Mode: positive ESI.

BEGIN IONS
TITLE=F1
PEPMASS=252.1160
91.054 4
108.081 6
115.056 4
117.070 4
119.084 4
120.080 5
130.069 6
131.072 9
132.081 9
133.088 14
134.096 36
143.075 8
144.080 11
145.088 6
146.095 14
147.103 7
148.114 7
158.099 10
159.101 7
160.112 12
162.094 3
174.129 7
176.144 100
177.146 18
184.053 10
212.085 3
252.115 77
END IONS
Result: Formula candidates: C12H18N3OS+, score 0.38. Precursor loses C5H8 to 184.053. Eluted at 14.2 min.

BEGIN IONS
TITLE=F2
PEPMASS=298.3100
102.092 11 C5H12NO+ loss of C14H28
130.123 3 C7H16NO+ loss of C12H24
144.139 4 C8H18NO+ loss of C11H22
298.310 100 C19H40NO+ precursor
END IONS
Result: Likely formula C19H39NO ([M+H]+, ion C19H40NO+). Confidence 0.88. Eluted at 10.6 min.
Chance of each structure for C19H39NO [M+H]+: 0.13 N-methyloctadecanamide, CCCCCCCCCCCCCCCCCC(=O)NC; 0.11 N-tetradecylpentanamide, CCCCCCCCCCCCCCNC(=O)CCCC; 0.05 3-methyl-N-tetradecylbutanamide, CCCCCCCCCCCCCCNC(=O)CC(C)C; 0.71 other

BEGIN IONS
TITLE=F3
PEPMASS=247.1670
107.061 11 C6H7N2+ loss of C6H12N4
124.087 100 C6H10N3+ loss of C6H9N3
125.091 5
148.087 35 C8H10N3+ loss of C4H9N3
149.090 5
165.114 8 C8H13N4+ loss of C4H6N2
189.114 4
END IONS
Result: Ion formula probably C12H19N6+. Confidence 0.74. Eluted at 14.3 min.

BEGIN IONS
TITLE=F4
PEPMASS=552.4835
117.089 6 C6H13O2+
125.133 5 C9H17+
127.150 5 C9H19+
133.086 100
134.089 5
141.164 5 C10H21+
155.178 6 C11H23+
177.111 92
178.114 5
183.209 6 C13H27+
195.120 10
197.226 5 C14H29+
199.166 10
221.140 7
239.148 12 C10H23O6+
253.287 6 C18H37+
254.291 5
283.175 50 C12H27O7+
284.176 8
297.313 7 C20H41O+
341.340 13
342.342 6
491.434 7 C28H59O6+ loss of C2H7NO
535.455 23 C30H63O7+ loss of NH3
536.460 13
END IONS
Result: Tentatively CCCCCCCCCCCCCCCCCCOCCOCCOCCOCCOCCOCCO or a related isomer (C30H62O7, [M+NH4]+). Confidence 0.51. Eluted at 11.4 min.
Chance of each structure for C30H62O7 [M+NH4]+: 0.41 CCCCCCCCCCCCCCCCCCOCCOCCOCCOCCOCCOCCO; 0.59 other

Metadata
Source given for the study: Homo sapiens
MS platform: maXis
Sample: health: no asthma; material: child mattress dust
Dataset: Mattress Dust
Accession: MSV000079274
